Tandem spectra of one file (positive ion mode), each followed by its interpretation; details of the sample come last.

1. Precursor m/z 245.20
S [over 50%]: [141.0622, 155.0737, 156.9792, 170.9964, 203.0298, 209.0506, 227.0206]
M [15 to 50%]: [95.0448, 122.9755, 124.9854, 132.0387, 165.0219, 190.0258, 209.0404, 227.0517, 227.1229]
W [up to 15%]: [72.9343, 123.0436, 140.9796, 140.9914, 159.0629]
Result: Reads as inorganic or metal-containing ion. This scan alone may not settle the call. Observed at 7.4 min.

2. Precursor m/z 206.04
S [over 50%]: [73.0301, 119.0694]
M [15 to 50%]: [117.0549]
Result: Reads as inorganic or metal-containing ion. This scan alone may not settle the call. Observed at 7.5 min.

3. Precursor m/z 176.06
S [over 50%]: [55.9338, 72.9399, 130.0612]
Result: Reads as inorganic or metal-containing ion. This scan alone may not settle the call. Observed at 7.5 min.

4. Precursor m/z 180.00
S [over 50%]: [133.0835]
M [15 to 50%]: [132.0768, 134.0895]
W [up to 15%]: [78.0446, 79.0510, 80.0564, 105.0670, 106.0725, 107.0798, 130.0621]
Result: Reads as inorganic or metal-containing ion. This scan alone may not settle the call. Observed at 7.2 min.

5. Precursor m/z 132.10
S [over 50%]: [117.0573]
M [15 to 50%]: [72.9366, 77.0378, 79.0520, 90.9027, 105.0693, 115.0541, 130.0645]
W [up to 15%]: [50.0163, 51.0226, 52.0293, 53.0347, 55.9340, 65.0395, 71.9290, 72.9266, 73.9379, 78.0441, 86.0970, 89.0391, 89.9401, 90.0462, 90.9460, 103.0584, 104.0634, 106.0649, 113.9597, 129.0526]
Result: Formula: undetermined. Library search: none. Observed at 7.2 min.

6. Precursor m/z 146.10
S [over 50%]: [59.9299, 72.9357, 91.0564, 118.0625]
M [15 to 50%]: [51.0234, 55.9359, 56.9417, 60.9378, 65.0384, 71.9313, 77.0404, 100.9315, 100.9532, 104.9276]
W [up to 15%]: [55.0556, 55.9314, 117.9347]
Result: Reads as inorganic or metal-containing ion. This scan alone may not settle the call. Observed at 7.2 min.

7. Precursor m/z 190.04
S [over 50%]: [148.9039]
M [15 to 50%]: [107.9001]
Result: Reads as inorganic or metal-containing ion. This scan alone may not settle the call. Observed at 7.5 min.

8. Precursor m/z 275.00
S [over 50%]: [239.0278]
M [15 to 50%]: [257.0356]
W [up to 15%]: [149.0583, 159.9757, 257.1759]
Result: Formula: undetermined. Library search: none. Observed at 7.4 min.

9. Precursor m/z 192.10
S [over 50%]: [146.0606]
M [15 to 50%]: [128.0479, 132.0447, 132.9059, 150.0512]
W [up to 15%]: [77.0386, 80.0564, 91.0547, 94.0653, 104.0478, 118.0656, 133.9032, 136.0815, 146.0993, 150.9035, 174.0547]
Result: Reads as inorganic or metal-containing ion. This scan alone may not settle the call. The spectrum may be mixed. Observed at 7.2 min.

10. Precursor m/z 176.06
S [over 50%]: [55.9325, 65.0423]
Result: Reads as inorganic or metal-containing ion. This scan alone may not settle the call. Observed at 7.5 min.

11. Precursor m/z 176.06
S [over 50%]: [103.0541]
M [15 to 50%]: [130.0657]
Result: Reads as inorganic or metal-containing ion. This scan alone may not settle the call. Observed at 7.3 min.

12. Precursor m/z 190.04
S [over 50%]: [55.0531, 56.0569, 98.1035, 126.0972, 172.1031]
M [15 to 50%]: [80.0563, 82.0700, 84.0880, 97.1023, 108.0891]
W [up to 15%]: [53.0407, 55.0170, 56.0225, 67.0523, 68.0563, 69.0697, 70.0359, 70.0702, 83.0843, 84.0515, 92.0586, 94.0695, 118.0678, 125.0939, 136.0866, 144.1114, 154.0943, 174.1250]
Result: Reads as inorganic or metal-containing ion. This scan alone may not settle the call. Observed at 7.3 min.

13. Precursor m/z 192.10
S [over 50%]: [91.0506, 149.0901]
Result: Reads as inorganic or metal-containing ion. This scan alone may not settle the call. Observed at 7.4 min.

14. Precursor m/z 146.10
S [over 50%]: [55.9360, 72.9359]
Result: Reads as inorganic or metal-containing ion. This scan alone may not settle the call. Observed at 7.3 min.

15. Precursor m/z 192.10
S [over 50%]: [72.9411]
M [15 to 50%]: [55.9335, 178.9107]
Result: Reads as inorganic or metal-containing ion. This scan alone may not settle the call. Observed at 7.5 min.

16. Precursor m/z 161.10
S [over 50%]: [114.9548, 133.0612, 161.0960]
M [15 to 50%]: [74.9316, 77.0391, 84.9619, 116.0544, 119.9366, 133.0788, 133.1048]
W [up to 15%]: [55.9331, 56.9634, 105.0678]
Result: Reads as inorganic or metal-containing ion. This scan alone may not settle the call. Observed at 7.2 min.

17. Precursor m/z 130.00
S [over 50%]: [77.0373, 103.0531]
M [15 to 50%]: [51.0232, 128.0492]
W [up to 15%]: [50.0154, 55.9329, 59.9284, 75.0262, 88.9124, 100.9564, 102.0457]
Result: Reads as inorganic or metal-containing ion. This scan alone may not settle the call. Observed at 7.2 min.

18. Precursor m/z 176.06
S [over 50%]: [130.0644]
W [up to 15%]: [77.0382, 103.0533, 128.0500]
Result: Reads as inorganic or metal-containing ion. This scan alone may not settle the call. Observed at 7.3 min.

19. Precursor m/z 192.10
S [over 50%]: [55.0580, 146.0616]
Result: Reads as inorganic or metal-containing ion. This scan alone may not settle the call. Observed at 7.3 min.

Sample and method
Organism: Mus musculus
Mass spectrometer: ABI Sciex 5600 TripleTOF
Run details: treatment: none (chow diet); genotype: wild type; material: serum; chromatography: Reversed phase; ACQUITY UPLC BEH C18 (100 x 2.1mm,1.7um)
Study: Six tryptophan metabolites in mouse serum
